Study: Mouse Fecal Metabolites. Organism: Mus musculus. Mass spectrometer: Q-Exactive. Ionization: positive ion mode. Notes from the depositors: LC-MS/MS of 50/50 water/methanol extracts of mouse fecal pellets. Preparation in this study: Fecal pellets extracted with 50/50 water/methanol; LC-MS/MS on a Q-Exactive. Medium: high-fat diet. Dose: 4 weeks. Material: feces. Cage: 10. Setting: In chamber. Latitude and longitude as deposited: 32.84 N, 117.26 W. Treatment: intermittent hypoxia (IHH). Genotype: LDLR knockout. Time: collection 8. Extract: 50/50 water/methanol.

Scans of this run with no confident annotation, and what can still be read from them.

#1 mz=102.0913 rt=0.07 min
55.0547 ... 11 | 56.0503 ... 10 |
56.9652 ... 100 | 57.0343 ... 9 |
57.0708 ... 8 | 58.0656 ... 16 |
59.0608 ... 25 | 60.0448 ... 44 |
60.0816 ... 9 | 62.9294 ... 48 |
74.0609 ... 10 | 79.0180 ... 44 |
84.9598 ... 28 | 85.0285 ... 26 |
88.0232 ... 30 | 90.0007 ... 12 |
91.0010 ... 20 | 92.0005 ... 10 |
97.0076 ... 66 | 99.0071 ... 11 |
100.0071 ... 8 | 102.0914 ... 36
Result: The ion is C5H12NO+. Much of the strong signal is not assigned to this ion.

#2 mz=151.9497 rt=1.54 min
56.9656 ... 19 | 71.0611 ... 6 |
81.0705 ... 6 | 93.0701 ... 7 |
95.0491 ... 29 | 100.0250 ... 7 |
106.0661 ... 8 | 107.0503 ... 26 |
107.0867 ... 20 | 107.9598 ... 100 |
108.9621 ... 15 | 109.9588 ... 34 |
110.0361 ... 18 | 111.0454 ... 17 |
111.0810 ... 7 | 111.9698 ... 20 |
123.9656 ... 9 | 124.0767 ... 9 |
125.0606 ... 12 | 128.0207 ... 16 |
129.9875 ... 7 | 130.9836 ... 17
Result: Reads as inorganic or metal-containing ion.

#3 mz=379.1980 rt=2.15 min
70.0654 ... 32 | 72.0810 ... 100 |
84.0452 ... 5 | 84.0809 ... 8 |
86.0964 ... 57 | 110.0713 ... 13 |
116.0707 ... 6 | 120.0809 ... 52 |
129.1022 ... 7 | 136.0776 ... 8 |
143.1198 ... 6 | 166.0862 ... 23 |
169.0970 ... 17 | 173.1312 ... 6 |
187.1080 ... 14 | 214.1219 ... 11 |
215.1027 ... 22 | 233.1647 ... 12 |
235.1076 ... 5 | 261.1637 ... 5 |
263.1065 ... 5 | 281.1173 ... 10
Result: Tentatively Val-Asn-Phe, CC(C)C(N)C(=O)NC(CC(N)=O)C(=O)NC(Cc1ccccc1)C(=O)O or a related isomer (C18H26N4O5, [M+H]+).
Peak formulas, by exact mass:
- 70.0654 C4H8N+
- 72.0810 C4H10N+
- 84.0452 C4H6NO+
- 84.0809 C5H10N+
- 86.0964 C5H12N+
- 110.0713 C5H8N3+
- 116.0707 C5H10NO2+
- 120.0809 C8H10N+
- 129.1022 C6H13N2O+
- 166.0862 C9H12NO2+
- 169.0970 C8H13N2O2+
- 187.1080 C8H15N2O3+ (C10H12N2O2 lost)
- 214.1219 C14H16NO+ (C4H11N3O4 lost)
- 215.1027 C9H15N2O4+ (C9H12N2O lost)
- 233.1647 C14H21N2O+ (C4H6N2O4 lost)
- 235.1076 C12H15N2O3+ (C6H12N2O2 lost)
Structure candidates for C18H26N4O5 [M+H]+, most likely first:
- 0.60 Val-Asn-Phe, CC(C)C(N)C(=O)NC(CC(N)=O)C(=O)NC(Cc1ccccc1)C(=O)O
- 0.40 none of these

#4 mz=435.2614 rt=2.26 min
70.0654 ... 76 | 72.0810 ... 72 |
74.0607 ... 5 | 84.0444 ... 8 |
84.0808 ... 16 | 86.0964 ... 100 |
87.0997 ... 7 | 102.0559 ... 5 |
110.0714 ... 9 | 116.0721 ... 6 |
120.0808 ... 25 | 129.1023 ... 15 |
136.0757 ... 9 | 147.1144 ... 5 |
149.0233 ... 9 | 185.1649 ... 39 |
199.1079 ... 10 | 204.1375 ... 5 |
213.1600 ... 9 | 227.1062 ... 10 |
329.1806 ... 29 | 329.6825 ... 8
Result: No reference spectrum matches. No formula scored well. Small ions: 120.0808 C8H10N+, 102.0559 C4H8NO2+, 86.0964 C5H12N+, 84.0808 C5H10N+, 84.0444 C4H6NO+, 74.0607 C3H8NO+, 72.0810 C4H10N+, 70.0654 C4H8N+.

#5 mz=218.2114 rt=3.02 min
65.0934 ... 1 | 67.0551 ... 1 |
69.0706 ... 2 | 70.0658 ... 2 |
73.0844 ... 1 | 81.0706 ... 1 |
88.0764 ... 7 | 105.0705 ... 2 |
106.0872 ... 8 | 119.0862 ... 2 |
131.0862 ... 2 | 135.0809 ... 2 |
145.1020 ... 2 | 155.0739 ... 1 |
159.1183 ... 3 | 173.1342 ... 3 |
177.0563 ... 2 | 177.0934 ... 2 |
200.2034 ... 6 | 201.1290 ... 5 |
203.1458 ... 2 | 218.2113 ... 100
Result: C12H28NO2+; most likely C12H27NO2 as [M+H]+. No structure assigned.

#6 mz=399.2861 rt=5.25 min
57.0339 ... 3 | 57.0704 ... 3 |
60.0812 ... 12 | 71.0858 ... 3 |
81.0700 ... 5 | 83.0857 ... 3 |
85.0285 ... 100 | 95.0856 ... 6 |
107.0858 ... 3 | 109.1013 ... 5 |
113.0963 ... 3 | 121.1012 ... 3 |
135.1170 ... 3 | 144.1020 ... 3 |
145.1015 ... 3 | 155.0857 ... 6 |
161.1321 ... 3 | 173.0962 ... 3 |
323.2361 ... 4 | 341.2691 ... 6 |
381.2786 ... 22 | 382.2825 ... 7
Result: Tentative composition C21H39N2O5+. This ion alone may not settle the call.
Peak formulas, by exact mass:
- 60.0812 C3H10N+
- 81.0700 C6H9+
- 85.0285 C4H5O2+
- 95.0856 C7H11+
- 109.1013 C8H13+
- 155.0857 C12H11+
- 341.2691 C20H37O4+ (CH2N2O lost)

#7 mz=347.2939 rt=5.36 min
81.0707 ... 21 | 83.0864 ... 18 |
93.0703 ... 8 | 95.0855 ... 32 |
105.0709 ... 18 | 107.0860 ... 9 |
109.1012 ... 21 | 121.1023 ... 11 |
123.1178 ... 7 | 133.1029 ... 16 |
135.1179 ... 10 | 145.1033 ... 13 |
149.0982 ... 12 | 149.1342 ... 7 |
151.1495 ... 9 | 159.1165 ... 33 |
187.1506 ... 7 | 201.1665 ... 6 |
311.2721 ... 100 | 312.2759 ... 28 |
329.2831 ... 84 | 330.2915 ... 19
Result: Tentative composition C23H39O2+. Likely class: Steroids and steroid derivatives.
Peak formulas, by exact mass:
- 81.0707 C6H9+
- 83.0864 C6H11+
- 93.0703 C7H9+
- 95.0855 C7H11+
- 105.0709 C8H9+
- 107.0860 C8H11+
- 109.1012 C8H13+
- 121.1023 C9H13+
- 123.1178 C9H15+
- 135.1179 C10H15+
- 159.1165 C12H15+ (C11H24O2 lost)
- 311.2721 C23H35+ (2 H2O lost)
- 329.2831 C23H37O+ (H2O lost)
- 330.2915 C23H38O+•
Structure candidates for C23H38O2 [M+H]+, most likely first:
- 0.06 CCC(C)C1CCC2C3CC(=O)C4CC(O)CCC4(C)C3CCC12C (in silico)
- 0.04 CC(CCC=O)C1CCC2C3CCC4CC(O)CC4(C)C3CCC12C
- 0.03 CCC(C)C1CCC2C(=CC=C3CC(O)C(C)C(O)C3)CCCC21C (in silico)
- 0.87 none of these

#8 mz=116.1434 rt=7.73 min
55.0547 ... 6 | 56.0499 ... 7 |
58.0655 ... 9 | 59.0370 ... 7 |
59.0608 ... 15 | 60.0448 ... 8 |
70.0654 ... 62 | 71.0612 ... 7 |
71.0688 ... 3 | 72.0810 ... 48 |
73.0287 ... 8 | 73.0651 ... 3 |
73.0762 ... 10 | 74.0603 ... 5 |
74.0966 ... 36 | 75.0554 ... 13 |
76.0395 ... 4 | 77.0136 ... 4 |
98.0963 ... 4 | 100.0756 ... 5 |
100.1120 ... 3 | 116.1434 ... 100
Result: C7H18N+; most likely C7H17N as [M+H]+. No structure assigned.
